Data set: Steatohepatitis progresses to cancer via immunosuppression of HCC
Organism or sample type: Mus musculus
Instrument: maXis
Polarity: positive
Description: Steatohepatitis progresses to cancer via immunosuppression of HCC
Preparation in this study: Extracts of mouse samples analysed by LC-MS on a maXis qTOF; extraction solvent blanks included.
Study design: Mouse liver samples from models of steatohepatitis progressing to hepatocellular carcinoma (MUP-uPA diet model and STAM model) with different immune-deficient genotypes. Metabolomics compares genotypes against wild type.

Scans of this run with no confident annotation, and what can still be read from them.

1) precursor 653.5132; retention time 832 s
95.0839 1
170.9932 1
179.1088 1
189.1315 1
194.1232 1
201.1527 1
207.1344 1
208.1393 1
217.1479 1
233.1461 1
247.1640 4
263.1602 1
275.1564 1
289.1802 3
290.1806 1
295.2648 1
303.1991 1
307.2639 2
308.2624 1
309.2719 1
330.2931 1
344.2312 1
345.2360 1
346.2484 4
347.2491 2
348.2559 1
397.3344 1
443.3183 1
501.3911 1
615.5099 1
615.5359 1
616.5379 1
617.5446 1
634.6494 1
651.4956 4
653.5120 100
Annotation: Ion formula probably C40H70NaO5+. Another ion of the same compound would help confirm this.

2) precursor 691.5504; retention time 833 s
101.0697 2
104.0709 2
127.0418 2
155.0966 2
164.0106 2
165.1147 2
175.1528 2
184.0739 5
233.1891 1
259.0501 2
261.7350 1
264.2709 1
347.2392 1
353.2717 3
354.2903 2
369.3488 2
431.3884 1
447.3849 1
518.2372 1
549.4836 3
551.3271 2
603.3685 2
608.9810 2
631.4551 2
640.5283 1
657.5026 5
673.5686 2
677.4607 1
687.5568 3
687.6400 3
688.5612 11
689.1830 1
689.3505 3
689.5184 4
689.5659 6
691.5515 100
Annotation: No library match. No formula scored well. By mass alone: 104.0709 C4H10NO2+, 101.0697 C4H9N2O+.

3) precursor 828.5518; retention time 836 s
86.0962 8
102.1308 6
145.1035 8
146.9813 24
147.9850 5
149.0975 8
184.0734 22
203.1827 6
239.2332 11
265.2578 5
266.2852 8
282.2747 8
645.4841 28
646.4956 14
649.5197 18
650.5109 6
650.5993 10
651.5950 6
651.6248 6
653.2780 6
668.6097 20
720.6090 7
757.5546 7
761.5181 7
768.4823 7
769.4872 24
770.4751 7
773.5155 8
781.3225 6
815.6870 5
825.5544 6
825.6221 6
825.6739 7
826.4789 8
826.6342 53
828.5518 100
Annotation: The ion is C46H80NNaO8P+. A better scan would help confirm this.

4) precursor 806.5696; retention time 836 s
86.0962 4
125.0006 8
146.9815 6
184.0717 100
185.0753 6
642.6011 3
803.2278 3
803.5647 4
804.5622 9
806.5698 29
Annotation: Likely formula C46H80NO8P ([M+H]+, ion C46H81NO8P+).
Peak assignments: m/z 86.0962 C5H12N+; m/z 125.0006 C2H6O4P+; m/z 184.0717 C5H15NO4P+; m/z 806.5698 C46H81NO8P+ (precursor)

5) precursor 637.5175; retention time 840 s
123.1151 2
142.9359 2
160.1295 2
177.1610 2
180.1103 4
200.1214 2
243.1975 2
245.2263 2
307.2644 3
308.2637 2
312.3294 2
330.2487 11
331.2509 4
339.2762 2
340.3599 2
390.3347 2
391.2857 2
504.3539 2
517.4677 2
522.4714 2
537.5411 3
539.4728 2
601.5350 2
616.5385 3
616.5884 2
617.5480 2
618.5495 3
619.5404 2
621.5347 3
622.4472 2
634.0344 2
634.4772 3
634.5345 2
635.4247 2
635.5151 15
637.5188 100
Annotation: Ion formula probably C40H70NaO4+. Another ion of the same compound would help confirm this.

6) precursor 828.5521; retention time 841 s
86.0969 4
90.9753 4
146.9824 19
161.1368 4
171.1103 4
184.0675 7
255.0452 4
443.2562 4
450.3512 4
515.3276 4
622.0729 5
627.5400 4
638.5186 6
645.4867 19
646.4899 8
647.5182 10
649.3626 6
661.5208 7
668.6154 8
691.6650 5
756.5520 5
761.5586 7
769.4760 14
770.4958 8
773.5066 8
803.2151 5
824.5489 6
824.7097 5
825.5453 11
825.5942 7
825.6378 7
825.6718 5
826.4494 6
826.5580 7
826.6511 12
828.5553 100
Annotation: The ion is C46H80NNaO8P+. A better scan would help confirm this.

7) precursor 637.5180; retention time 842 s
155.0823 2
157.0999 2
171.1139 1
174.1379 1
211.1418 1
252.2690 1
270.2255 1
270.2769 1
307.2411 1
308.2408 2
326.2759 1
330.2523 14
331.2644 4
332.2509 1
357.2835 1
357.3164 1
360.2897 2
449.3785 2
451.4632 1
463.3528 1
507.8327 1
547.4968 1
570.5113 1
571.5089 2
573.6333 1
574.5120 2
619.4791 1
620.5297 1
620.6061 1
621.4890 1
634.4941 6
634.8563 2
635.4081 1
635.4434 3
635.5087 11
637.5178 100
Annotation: Ion formula probably C40H70NaO4+. Another ion of the same compound would help confirm this.

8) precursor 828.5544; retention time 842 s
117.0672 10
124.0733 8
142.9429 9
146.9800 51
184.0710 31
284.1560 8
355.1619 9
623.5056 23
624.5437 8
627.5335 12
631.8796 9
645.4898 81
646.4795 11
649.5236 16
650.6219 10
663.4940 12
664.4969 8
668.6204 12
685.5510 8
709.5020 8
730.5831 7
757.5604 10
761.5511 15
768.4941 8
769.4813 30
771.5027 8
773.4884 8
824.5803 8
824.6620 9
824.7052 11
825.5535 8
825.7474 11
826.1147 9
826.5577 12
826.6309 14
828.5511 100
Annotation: The ion is C46H80NNaO8P+. A better scan would help confirm this.

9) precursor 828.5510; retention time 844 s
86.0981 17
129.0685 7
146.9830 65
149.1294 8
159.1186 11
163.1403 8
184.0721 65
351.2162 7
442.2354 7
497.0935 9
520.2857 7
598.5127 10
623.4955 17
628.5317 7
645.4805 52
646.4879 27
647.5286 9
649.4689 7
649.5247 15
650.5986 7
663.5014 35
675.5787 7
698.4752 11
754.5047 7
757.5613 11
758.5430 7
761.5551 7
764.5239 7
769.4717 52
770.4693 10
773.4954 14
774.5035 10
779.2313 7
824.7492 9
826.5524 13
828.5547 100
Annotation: Ion formula probably C46H80NNaO8P+.
Peak assignments: m/z 129.0685 C10H9+; m/z 146.9830 C4H4O4P+; m/z 675.5787 C43H80O3P+ (loss of C3NNaO5); m/z 754.5047 C43H74NNaO6P+ (loss of C3H6O2); m/z 769.4717 C43H71NaO8P+ (loss of C3H9N); m/z 770.4693 C42H70NNaO8P+ (loss of C4H10); m/z 828.5547 C46H80NNaO8P+ (precursor)

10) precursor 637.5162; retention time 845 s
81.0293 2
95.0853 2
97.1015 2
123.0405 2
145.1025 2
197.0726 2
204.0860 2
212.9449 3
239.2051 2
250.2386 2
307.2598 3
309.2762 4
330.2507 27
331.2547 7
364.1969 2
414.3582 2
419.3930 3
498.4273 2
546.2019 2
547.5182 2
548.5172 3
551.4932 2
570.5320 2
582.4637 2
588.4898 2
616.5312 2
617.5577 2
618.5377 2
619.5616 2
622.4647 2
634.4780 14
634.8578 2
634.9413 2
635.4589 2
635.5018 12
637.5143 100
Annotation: Ion formula probably C40H70NaO4+. Another ion of the same compound would help confirm this.
Peak assignments: m/z 81.0293 C3H6NaO+; m/z 95.0853 C7H11+; m/z 97.1015 C7H13+; m/z 123.0405 C5H8NaO2+; m/z 637.5143 C40H70NaO4+ (precursor)

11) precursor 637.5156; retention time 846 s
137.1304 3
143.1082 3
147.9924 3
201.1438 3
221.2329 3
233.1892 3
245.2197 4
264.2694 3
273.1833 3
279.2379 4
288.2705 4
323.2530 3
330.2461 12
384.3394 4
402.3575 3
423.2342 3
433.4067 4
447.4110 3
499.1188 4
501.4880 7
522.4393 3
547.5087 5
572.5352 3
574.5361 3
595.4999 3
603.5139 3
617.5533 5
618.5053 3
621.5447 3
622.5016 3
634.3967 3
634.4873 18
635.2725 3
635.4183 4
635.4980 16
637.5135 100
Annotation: Ion formula probably C40H70NaO4+. Another ion of the same compound would help confirm this.

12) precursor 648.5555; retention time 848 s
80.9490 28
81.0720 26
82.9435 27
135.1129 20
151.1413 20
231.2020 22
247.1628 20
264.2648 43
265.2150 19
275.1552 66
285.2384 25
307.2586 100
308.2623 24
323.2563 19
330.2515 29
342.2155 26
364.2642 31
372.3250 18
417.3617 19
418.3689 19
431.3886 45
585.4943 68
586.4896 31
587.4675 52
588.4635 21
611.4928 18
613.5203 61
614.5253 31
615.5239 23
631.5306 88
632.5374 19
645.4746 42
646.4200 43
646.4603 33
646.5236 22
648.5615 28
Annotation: Ion formula probably C40H74NO5+.

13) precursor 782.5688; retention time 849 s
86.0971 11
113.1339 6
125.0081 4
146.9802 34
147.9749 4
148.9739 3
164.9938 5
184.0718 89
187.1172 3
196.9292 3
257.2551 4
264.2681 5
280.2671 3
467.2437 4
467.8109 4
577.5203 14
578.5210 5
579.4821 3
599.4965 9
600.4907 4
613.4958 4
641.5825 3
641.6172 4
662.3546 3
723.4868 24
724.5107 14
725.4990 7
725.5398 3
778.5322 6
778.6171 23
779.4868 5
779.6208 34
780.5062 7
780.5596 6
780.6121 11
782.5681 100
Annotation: A weak lead: PC 36:4, C44H80NO8P, [M+H]+.
Peak assignments: m/z 86.0971 C5H12N+; m/z 164.9938 C4H6O5P+; m/z 184.0718 C5H15NO4P+; m/z 264.2681 C18H34N+; m/z 577.5203 C37H69O4+; m/z 723.4868 C41H72O8P+ (loss of C3H9N); m/z 782.5681 C44H81NO8P+ (precursor)

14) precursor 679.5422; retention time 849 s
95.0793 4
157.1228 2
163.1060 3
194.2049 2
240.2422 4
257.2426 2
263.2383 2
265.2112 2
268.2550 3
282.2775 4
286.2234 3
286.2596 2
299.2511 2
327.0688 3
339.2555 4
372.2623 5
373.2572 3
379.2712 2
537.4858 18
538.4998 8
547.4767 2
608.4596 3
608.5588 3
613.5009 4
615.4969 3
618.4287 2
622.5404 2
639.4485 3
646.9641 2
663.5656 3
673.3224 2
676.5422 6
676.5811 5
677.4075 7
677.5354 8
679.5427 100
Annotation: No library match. No formula scored well. By mass alone: 163.1060 C6H15N2O3+, 157.1228 C9H17O2+.

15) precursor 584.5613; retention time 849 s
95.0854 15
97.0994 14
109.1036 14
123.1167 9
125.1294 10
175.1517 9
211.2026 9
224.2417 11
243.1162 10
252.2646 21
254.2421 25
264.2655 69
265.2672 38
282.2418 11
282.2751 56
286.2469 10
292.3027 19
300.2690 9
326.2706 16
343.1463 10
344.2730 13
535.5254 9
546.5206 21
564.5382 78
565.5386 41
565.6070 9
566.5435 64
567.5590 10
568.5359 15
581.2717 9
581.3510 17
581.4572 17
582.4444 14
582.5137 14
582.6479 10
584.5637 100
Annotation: The ion is C36H74NO4+.

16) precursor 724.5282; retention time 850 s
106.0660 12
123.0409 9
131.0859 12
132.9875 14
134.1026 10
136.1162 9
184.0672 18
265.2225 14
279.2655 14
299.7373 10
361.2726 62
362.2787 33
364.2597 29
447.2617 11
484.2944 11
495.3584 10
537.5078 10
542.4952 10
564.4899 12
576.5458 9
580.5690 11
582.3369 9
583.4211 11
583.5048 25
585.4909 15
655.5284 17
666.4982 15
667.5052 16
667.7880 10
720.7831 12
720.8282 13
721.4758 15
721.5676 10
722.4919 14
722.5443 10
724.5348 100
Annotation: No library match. No formula scored well. Precursor loses C2H8NO4P to 583.5048. By mass alone: 131.0859 C10H11+.
